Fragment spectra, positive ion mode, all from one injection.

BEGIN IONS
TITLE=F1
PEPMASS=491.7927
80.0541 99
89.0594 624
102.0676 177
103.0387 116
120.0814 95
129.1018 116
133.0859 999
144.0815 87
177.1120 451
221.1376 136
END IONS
Low-mass fragments fit 133.0859 C6H13O3+, 129.1018 C6H13N2O+, 103.0387 C4H7O3+, 89.0594 C4H9O2+. Often a marker: 133.0859 (polyethylene glycol unit), 89.0594 (polyethylene glycol unit); isomers are possible. No formula scored well. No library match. It comes off at 3.9 min.

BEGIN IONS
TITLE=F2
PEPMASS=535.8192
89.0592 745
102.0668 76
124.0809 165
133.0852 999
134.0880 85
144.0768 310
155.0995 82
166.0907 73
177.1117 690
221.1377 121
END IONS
Low-mass fragments fit 144.0768 C5H10N3O2+, 133.0852 C6H13O3+, 89.0592 C4H9O2+. Often a marker: 133.0852 (polyethylene glycol unit), 89.0592 (polyethylene glycol unit); isomers are possible. No formula scored well. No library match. It comes off at 4.0 min.

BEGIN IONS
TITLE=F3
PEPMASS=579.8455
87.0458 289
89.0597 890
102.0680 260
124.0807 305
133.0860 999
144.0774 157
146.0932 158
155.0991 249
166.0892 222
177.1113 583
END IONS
Low-mass fragments fit 133.0860 C6H13O3+, 89.0597 C4H9O2+. Often a marker: 133.0860 (polyethylene glycol unit), 89.0597 (polyethylene glycol unit); isomers are possible. No formula scored well. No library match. It comes off at 4.1 min.

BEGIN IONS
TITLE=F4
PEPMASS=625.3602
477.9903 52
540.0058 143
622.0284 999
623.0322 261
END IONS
The ion is C34H49N4O7+. This scan alone may not settle the call. Much of the strong signal is not assigned to this ion. It comes off at 4.2 min.

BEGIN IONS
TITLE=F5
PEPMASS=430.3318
100.0756 51 C5H10NO+
128.0704 203 C6H10NO2+
140.1084 23
147.1187 26
156.1039 20
161.1327 62 C12H17+
255.2111 49 C19H27+ (loss of C8H17NO3)
273.2201 70 C19H29O+ (loss of C8H15NO2)
412.3180 25
430.3322 999 precursor
END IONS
C27H44NO3+; most likely C27H43NO3 as [M+H]+. No structure assigned. Likely class: Steroids and steroid derivatives. It comes off at 4.3 min.

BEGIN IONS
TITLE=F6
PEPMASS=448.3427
128.0701 178 C6H10NO2+
161.1320 43 C12H17+
273.2190 67
430.3320 999 C27H44NO3+ (loss of H2O)
431.3345 328
END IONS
The ion is C27H46NO4+. Likely class: Steroids and steroid derivatives. This scan alone may not settle the call. It comes off at 4.3 min.

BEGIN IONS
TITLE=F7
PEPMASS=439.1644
169.0527 78 C8H10ClN2+
180.0804 156 C13H10N+
190.0650 60 C14H8N+
192.0786 144 C8H15ClNO2+
206.0837 112 C14H10N2+•
207.0912 999 C14H11N2+
208.0944 190
235.0974 116 C14H11N4+
339.1596 65 C22H19N4+ (loss of H5ClN2O2)
375.1357 50
END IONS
[M+H]+ of C22H23ClN6O2; a weak lead is CC(O)CCc1nc(Cl)c(CO)n1Cc1ccc(-c2ccccc2-c2nn[nH]n2)cc1 or something close to it. It comes off at 4.3 min.
Candidates for C22H23ClN6O2 [M+H]+, with the chance of each: CC(O)CCc1nc(Cl)c(CO)n1Cc1ccc(-c2ccccc2-c2nn[nH]n2)cc1, p=0.41 | CCCC(O)c1nc(Cl)c(CO)n1Cc1ccc(-c2ccccc2-c2nn[nH]n2)cc1, p=0.06 | not listed, p=0.53

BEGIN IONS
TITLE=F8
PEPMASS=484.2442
152.0689 171
180.1015 92 C10H14NO2+
270.1334 82 C13H20NO5+
271.1429 86 C16H19N2O2+
299.1395 193
331.1676 328 C23H23O2+ (loss of C3H11N3O4)
332.1660 91
358.1494 259
359.1590 999 C19H23N2O5+ (loss of C7H11NO)
360.1626 362
END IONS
The ion is C26H34N3O6+. Likely class: Tetrapyrroles and derivatives. This scan alone may not settle the call. It comes off at 4.4 min.

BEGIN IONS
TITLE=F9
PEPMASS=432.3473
112.0751 163 C6H10NO+
140.1045 68
144.0425 58
162.1265 81 C11H16N+
273.2249 67
414.3371 999 C27H44NO2+ (loss of H2O)
415.3410 524
416.3474 84
430.3304 95
432.3478 457 precursor
END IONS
The ion is C27H46NO3+. This scan alone may not settle the call. It comes off at 4.6 min.

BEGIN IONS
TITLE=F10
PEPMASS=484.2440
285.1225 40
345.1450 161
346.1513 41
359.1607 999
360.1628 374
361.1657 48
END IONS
Ion formula probably C26H34N3O6+. This scan alone may not settle the call. It comes off at 4.6 min.

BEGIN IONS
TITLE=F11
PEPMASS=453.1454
168.0783 75
194.0727 241 C11H13ClN+
195.0894 143
196.0753 218 C13H10NO+
205.0745 174
206.0750 75
222.0776 95 C12H8N5+
223.0865 999 C14H11N2O+
224.0903 91
251.0936 308 C13H16ClN2O+
END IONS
[M+H]+ of C22H21ClN6O3; a weak lead is CCCCc1nc(Cl)c(C(=O)O)n1Cc1ccc(-c2ccc(O)cc2-c2nn[nH]n2)cc1 or something close to it. Likely class: Benzene and substituted derivatives. It comes off at 4.7 min.
Candidates for C22H21ClN6O3 [M+H]+, with the chance of each: CCCCc1nc(Cl)c(C(=O)O)n1Cc1ccc(-c2ccccc2-c2nn[nH]n2)c(O)c1 (in silico), p=0.09 | CCCCc1nc(Cl)c(C(=O)O)n1Cc1ccc(-c2ccc(O)cc2-c2nn[nH]n2)cc1, p=0.08 | CCCCc1nc(Cl)c(C(=O)O)n1Cc1ccc(-c2cc(O)ccc2-c2nn[nH]n2)cc1 (in silico), p=0.04 | not listed, p=0.79

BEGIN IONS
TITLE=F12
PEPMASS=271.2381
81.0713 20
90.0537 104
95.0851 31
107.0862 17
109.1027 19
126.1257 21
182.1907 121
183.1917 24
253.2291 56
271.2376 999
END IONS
Ion formula probably C15H31N2O2+. This scan alone may not settle the call. It comes off at 4.9 min.

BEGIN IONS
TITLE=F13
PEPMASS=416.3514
147.1166 50 C11H15+
161.1314 152 C12H17+
184.1140 32
230.1197 49
255.2103 107 C19H27+ (loss of C8H19NO2)
256.2146 29
273.2202 115 C19H29O+ (loss of C8H17NO)
274.2227 31
398.3423 114
416.3522 999 precursor
END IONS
Likely Tomatidine, CC1CCC2(NC1)OC1CC3C4CCC5CC(O)CCC5(C)C4CCC3(C)C1C2C (C27H45NO2, [M+H]+). Likely class: Steroids and steroid derivatives. It comes off at 5.0 min.
Candidates for C27H45NO2 [M+H]+, with the chance of each: Tomatidine, CC1CCC2(NC1)OC1CC3C4CCC5CC(O)CCC5(C)C4CCC3(C)C1C2C, p=0.88 | not listed, p=0.12

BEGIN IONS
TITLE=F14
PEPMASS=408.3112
145.1009 319 C11H13+
149.1320 152 C11H17+
199.1481 130 C15H19+
215.1791 173 C16H23+ (loss of C8H19NO4)
309.2572 999 C23H33+ (loss of CH9NO4)
310.2606 273
337.2525 220 C24H33O+ (loss of H9NO3)
355.2627 727 C24H35O2+ (loss of 2 H2O + NH3)
356.2665 188
373.2725 210 C24H37O3+ (loss of H2O + NH3)
END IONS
Tentatively 12-Ketolithocholic acid, CC(CCC(=O)O)C1CCC2C3CCC4CC(O)CCC4(C)C3CC(=O)C12C (C24H38O4, [M+NH4]+). It comes off at 5.6 min.
Candidates for C24H38O4 [M+NH4]+, with the chance of each: 12-Ketolithocholic acid, CC(CCC(=O)O)C1CCC2C3CCC4CC(O)CCC4(C)C3CC(=O)C12C, p=0.57 | 7beta-Hydroxy-12-oxo-5beta-cholan-24-oic Acid, CC(CCC(=O)O)C1CCC2C3C(O)CC4CCCCC4(C)C3CC(=O)C12C, p=0.07 | 3a,7k-chenodeoxy-cholic-acid, CC(CCC(=O)O)C1CCC2C3C(=O)CC4CC(O)CCC4(C)C3CCC12C, p=0.06 | not listed, p=0.30

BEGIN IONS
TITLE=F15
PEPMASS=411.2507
107.0846 38 C8H11+
119.0849 297 C9H11+
135.0795 64 C9H11O+
145.1021 40
309.2590 89
310.2621 53
338.2533 33
355.2634 58
374.2772 37
411.2505 999 precursor
END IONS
Tentatively 3,12-Diketocholanic acid, CC(CCC(=O)O)C1CCC2C3CCC4CC(=O)CCC4(C)C3CC(=O)C12C (C24H36O4, [M+Na]+). It comes off at 5.7 min.
Candidates for C24H36O4 [M+Na]+, with the chance of each: 3,12-Diketocholanic acid, CC(CCC(=O)O)C1CCC2C3CCC4CC(=O)CCC4(C)C3CC(=O)C12C, p=0.54 | 3,7-Diketocholanic acid, CC(CCC(=O)O)C1CCC2C3C(=O)CC4CC(=O)CCC4(C)C3CCC12C, p=0.11 | 3,6-Diketocholanic acid, CC(CCC(=O)O)C1CCC2C3CC(=O)C4CC(=O)CCC4(C)C3CCC12C, p=0.09 | not listed, p=0.26

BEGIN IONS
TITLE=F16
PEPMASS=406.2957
145.1006 250 C11H13+
147.1164 353 C11H15+
213.1635 167 C16H21+ (loss of C8H19NO4)
309.2581 428 C23H33+ (loss of CH7NO4)
325.2528 999 C23H33O+ (loss of CH7NO3)
326.2573 235
335.2367 166 C24H31O+ (loss of H9NO3)
353.2471 296 C24H33O2+ (loss of 2 H2O + NH3)
355.2646 317
371.2552 583
END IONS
C24H40NO4+; most likely C24H36O4 as [M+NH4]+. No structure assigned. Likely class: Steroids and steroid derivatives. It comes off at 5.7 min.
Candidates, with the chance of each: 3,12-Diketocholanic acid, CC(CCC(=O)O)C1CCC2C3CCC4CC(=O)CCC4(C)C3CC(=O)C12C as [M+NH4]+, p=0.49 | CC(CCC(N)=O)C1CCC2C3C(O)CC4CC(O)CCC4(C)C3CC(=O)C12C as [M+H]+, p=0.04 | 7,12-Dioxo-5beta-cholan-24-oic acid, CC(CCC(=O)O)C1CCC2C3C(=O)CC4CCCCC4(C)C3CC(=O)C12C as [M+NH4]+, p=0.03 | not listed, p=0.44

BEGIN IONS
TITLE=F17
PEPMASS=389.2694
133.1009 299 C10H13+
145.1007 445 C11H13+
147.1167 999 C11H15+
199.1479 362 C15H19+ (loss of C9H18O4)
213.1630 279 C16H21+ (loss of C8H16O4)
307.2404 439 C23H31+ (loss of CH6O4)
309.2560 598 C23H33+ (loss of CH4O4)
325.2543 854
335.2382 266
355.2619 311
END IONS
Tentatively 3,12-Diketocholanic acid, CC(CCC(=O)O)C1CCC2C3CCC4CC(=O)CCC4(C)C3CC(=O)C12C (C24H36O4, [M+H]+). Likely class: Steroids and steroid derivatives. It comes off at 5.7 min.
Candidates for C24H36O4 [M+H]+, with the chance of each: 3,12-Diketocholanic acid, CC(CCC(=O)O)C1CCC2C3CCC4CC(=O)CCC4(C)C3CC(=O)C12C, p=0.66 | 7,12-Dioxo-5beta-cholan-24-oic acid, CC(CCC(=O)O)C1CCC2C3C(=O)CC4CCCCC4(C)C3CC(=O)C12C, p=0.03 | not listed, p=0.31

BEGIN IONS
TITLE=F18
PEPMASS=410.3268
135.1165 147 C10H15+
147.1164 115 C11H15+
161.1318 118 C12H17+
163.1498 117
215.1793 165 C16H23+ (loss of C8H21NO4)
247.1693 143
337.2532 332
355.2637 364
357.2785 999 C24H37O2+ (loss of 2 H2O + NH3)
358.2818 209
END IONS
[M+NH4]+ of C24H40O4; probably Deoxycholic acid, CC(CCC(=O)O)C1CCC2C3CCC4CC(O)CCC4(C)C3CC(O)C12C or a near isomer. Likely class: Steroids and steroid derivatives. It comes off at 5.9 min.
Candidates for C24H40O4 [M+NH4]+, with the chance of each: Deoxycholic acid, CC(CCC(=O)O)C1CCC2C3CCC4CC(O)CCC4(C)C3CC(O)C12C, p=0.15 | Hyodeoxycholic acid, CC(CCC(=O)O)C1CCC2C3CC(O)C4CC(O)CCC4(C)C3CCC12C, p=0.11 | ChenoDeoxyCholic acid, CC(CCC(=O)O)C1CCC2C3C(O)CC4CC(O)CCC4(C)C3CCC12C, p=0.07 | CC1CCC2(C)C(C1)CC(O)C1C3CCC(C(C)CCC(=O)O)C3C(O)CC12, p=0.06 | CC(CCC(=O)O)C1CCC2C3CCC4CC(O)CCC4(C)C3C(O)CC12C, p=0.04 | not listed, p=0.57

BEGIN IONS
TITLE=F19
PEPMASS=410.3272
109.1001 141 C8H13+
135.1173 159 C10H15+
147.1163 130 C11H15+
161.1336 130
163.1470 122 C12H19+
215.1777 216
247.1693 143
355.2640 251
357.2787 999 C24H37O2+ (loss of 2 H2O + NH3)
358.2806 185
END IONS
C24H44NO4+; most likely C24H40O4 as [M+NH4]+. No structure assigned. It comes off at 6.0 min.
Candidates for C24H40O4 [M+NH4]+, with the chance of each: Hyodeoxycholic acid, CC(CCC(=O)O)C1CCC2C3CC(O)C4CC(O)CCC4(C)C3CCC12C, p=0.07 | Deoxycholic acid, CC(CCC(=O)O)C1CCC2C3CCC4CC(O)CCC4(C)C3CC(O)C12C, p=0.05 | not listed, p=0.88

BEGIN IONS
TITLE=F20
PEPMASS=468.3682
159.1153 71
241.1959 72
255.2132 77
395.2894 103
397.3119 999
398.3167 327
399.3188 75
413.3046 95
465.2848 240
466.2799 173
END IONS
C27H50NO5+; most likely C27H46O5 as [M+NH4]+. No structure assigned. It comes off at 6.0 min.

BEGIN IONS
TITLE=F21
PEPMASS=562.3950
89.0585 112 C4H9O2+
121.0653 125 C8H9O+
133.0845 223
165.0895 118
186.0754 999 C8H12NO4+
219.1739 213 C15H23O+
220.1732 79
245.1898 75 C17H25O+
263.1999 204 C17H27O2+
307.2250 75 C19H31O3+
END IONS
Ion formula probably C29H56NO9+. It comes off at 6.4 min.

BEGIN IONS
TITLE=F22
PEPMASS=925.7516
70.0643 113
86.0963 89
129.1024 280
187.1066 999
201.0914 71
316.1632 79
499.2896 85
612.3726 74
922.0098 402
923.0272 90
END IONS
Low-mass fragments fit 129.1024 C6H13N2O+, 86.0963 C5H12N+. No formula scored well. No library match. It comes off at 6.5 min.

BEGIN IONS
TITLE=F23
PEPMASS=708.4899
89.0594 446 C4H9O2+
121.0642 190 C8H9O+
133.0855 932 C6H13O3+
165.0908 271 C10H13O2+
177.1119 440 C8H17O4+
233.1899 720 C16H25O+
277.2163 999 C18H29O2+
278.2198 202
691.4631 351 C36H67O12+ (loss of NH3)
708.4894 590 precursor
END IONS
Tentatively Octoxynol-11, CC(C)(C)CC(C)(C)c1ccc(OCCOCCOCCOCCOCCOCCOCCOCCOCCOCCOCCO)cc1 (C36H66O12, [M+NH4]+). It comes off at 6.6 min.
Candidates for C36H66O12 [M+NH4]+, with the chance of each: Octoxynol-11, CC(C)(C)CC(C)(C)c1ccc(OCCOCCOCCOCCOCCOCCOCCOCCOCCOCCOCCO)cc1, p=0.56 | CCCCCCCCc1ccc(OCCOCCOCCOCCOCCOCCOCCOCCOCCOCCOCCO)cc1, p=0.08 | not listed, p=0.36

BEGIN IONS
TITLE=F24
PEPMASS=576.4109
89.0594 414 C4H9O2+
121.0643 331 C8H9O+
133.0854 772 C6H13O3+
147.0800 218 C10H11O+
165.0907 444 C10H13O2+
177.1118 327 C8H17O4+
233.1898 803 C16H25O+
277.2159 999 C18H29O2+
447.2583 239 C22H39O9+ (loss of C8H19N)
559.3832 291 C30H55O9+ (loss of NH3)
END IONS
Tentatively Anapoe-X-114, CC(C)(C)CC(C)(C)c1ccc(OCCOCCOCCOCCOCCOCCOCCOCCO)cc1 (C30H54O9, [M+NH4]+). Likely class: Benzene and substituted derivatives. It comes off at 6.6 min.
Candidates for C30H54O9 [M+NH4]+, with the chance of each: Anapoe-X-114, CC(C)(C)CC(C)(C)c1ccc(OCCOCCOCCOCCOCCOCCOCCOCCO)cc1, p=0.59 | not listed, p=0.41

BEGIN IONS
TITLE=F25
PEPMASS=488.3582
89.0593 453
121.0642 865 C8H9O+
133.0854 648
147.0799 317 C10H11O+
165.0907 736 C10H13O2+
177.1123 261
209.1168 255 C12H17O3+
233.1898 999 C16H25O+
277.2162 883
359.2062 615 C18H31O7+ (loss of C8H19N)
END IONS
Tentatively CC(C)(C)CC(C)(C)c1ccc(OCCOCCOCCOCCOCCOCCO)cc1 (C26H46O7, [M+NH4]+). Likely class: Benzene and substituted derivatives. It comes off at 6.6 min.
Candidates for C26H46O7 [M+NH4]+, with the chance of each: CC(C)(C)CC(C)(C)c1ccc(OCCOCCOCCOCCOCCOCCO)cc1, p=0.51 | not listed, p=0.49

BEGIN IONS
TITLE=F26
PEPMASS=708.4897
89.0594 371 C4H9O2+
121.0642 181 C8H9O+
133.0853 946 C6H13O3+
165.0906 252 C10H13O2+
177.1117 444 C8H17O4+
233.1898 653 C16H25O+
277.2162 999 C18H29O2+
278.2195 201
691.4621 320 C36H67O12+ (loss of NH3)
708.4884 554 precursor
END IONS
C36H70NO12+; most likely C36H66O12 as [M+NH4]+. No structure assigned. It comes off at 6.7 min.
Candidates for C36H66O12 [M+NH4]+, with the chance of each: Octoxynol-11, CC(C)(C)CC(C)(C)c1ccc(OCCOCCOCCOCCOCCOCCOCCOCCOCCOCCOCCO)cc1, p=0.44 | CCCCCCCCc1ccc(OCCOCCOCCOCCOCCOCCOCCOCCOCCOCCOCCO)cc1, p=0.20 | not listed, p=0.36

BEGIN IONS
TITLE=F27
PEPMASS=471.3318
89.0599 489
121.0647 999 C8H9O+
122.0683 150
133.0856 429
147.0802 305 C10H11O+
165.0907 580 C10H13O2+
209.1161 186 C12H17O3+
233.1905 914
234.1911 180
277.2168 505
END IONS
Tentatively CC(C)(C)CC(C)(C)c1ccc(OCCOCCOCCOCCOCCOCCO)cc1 (C26H46O7, [M+H]+). Likely class: Benzene and substituted derivatives. It comes off at 6.7 min.
Candidates for C26H46O7 [M+H]+, with the chance of each: CC(C)(C)CC(C)(C)c1ccc(OCCOCCOCCOCCOCCOCCO)cc1, p=0.63 | not listed, p=0.37

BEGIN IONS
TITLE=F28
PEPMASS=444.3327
89.0598 358
121.0642 999 C8H9O+
122.0674 161
133.0848 488
147.0792 233 C10H11O+
165.0903 772 C10H13O2+
209.1169 258 C12H17O3+
233.1896 685 C16H25O+
277.2170 420
315.1796 808 C16H27O6+ (loss of C8H19N)
END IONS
Tentatively CC(C)(C)CC(C)(C)c1ccc(OCCOCCOCCOCCOCCO)cc1 (C24H42O6, [M+NH4]+). Likely class: Benzene and substituted derivatives. It comes off at 6.7 min.
Candidates for C24H42O6 [M+NH4]+, with the chance of each: CC(C)(C)CC(C)(C)c1ccc(OCCOCCOCCOCCOCCO)cc1, p=0.68 | CCCCCC(C)(C)c1ccc(OCCOCCOCCOCCOCCO)cc1, p=0.04 | not listed, p=0.28

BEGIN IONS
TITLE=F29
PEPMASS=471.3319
89.0588 300
121.0638 999 C8H9O+
133.0856 347
147.0788 276
149.0957 122 C10H13O+
163.1106 109 C11H15O+
165.0909 495 C10H13O2+
209.1162 171 C12H17O3+
233.1900 705 C16H25O+
277.2147 508 C18H29O2+ (loss of C8H18O5)
END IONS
Tentatively CC(C)(C)CC(C)(C)c1ccc(OCCOCCOCCOCCOCCOCCO)cc1 (C26H46O7, [M+H]+). Likely class: Benzene and substituted derivatives. It comes off at 6.7 min.
Candidates for C26H46O7 [M+H]+, with the chance of each: CC(C)(C)CC(C)(C)c1ccc(OCCOCCOCCOCCOCCOCCO)cc1, p=0.64 | not listed, p=0.36

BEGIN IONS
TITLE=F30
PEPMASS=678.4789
89.0590 409 C4H9O2+
133.0852 999 C6H13O3+
165.0913 237 C10H13O2+
177.1130 330
221.1357 192
247.2051 886 C17H27O+
291.2315 896 C19H31O2+
292.2348 291
661.4456 316
678.4748 353 precursor
END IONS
[M+NH4]+ of C35H64O11; a weak lead is CCCCCCCCCc1ccc(OCCOCCOCCOCCOCCOCCOCCOCCOCCOCCO)cc1 or something close to it. Likely class: Phenol ethers. This scan alone may not settle the call. It comes off at 6.9 min.
Candidates for C35H64O11 [M+NH4]+, with the chance of each: CCCCCCCCCc1ccc(OCCOCCOCCOCCOCCOCCOCCOCCOCCOCCO)cc1, p=0.30 | CC(C)CC(C)CC(C)c1ccc(OCCOCCOCCOCCOCCOCCOCCOCCOCCOCCO)cc1, p=0.05 | CCC(C)CCC(CC)c1ccc(OCCOCCOCCOCCOCCOCCOCCOCCOCCOCCO)cc1, p=0.05 | CCCCCCC(C)(C)c1ccc(OCCOCCOCCOCCOCCOCCOCCOCCOCCOCCO)cc1, p=0.03 | CC(C)CCCCCCc1ccc(OCCOCCOCCOCCOCCOCCOCCOCCOCCOCCO)cc1, p=0.03 | not listed, p=0.54

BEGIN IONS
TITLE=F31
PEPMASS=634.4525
89.0590 450 C4H9O2+
121.0634 330
133.0848 963 C6H13O3+
147.0794 203 C10H11O+
165.0900 398 C10H13O2+
177.1112 495 C8H17O4+
247.2049 670 C17H27O+
291.2327 999
292.2358 215
335.2569 199 C21H35O3+
END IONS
The ion is C33H64NO10+. This scan alone may not settle the call. It comes off at 6.9 min.

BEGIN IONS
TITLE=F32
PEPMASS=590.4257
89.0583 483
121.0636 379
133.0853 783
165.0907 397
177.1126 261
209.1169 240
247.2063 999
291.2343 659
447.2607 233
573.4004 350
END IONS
The ion is C31H60NO9+. This scan alone may not settle the call. It comes off at 6.9 min.

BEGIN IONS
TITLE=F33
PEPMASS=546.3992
89.0587 592
121.0638 375 C8H9O+
133.0848 896
147.0811 365 C10H11O+
165.0895 646
209.1152 265
247.2050 932 C17H27O+
291.2326 999
403.2287 373
529.3714 299 C29H53O8+ (loss of NH3)
END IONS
The ion is C29H56NO8+. This scan alone may not settle the call. It comes off at 6.9 min.

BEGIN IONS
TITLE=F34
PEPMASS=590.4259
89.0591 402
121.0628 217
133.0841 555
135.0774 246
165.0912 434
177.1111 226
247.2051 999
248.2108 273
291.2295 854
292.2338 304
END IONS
The ion is C31H60NO9+. This scan alone may not settle the call. It comes off at 6.9 min.

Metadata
Organism or sample type: Homo sapiens
MS platform: maXis
Preparation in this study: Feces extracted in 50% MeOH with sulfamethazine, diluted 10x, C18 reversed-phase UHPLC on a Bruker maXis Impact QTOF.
Method: C18 RP-UHPLC, Bruker maXis Impact
Extract: 50% methanol
Treatment: with buffer
Clinical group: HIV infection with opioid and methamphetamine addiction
Material: feces
Study: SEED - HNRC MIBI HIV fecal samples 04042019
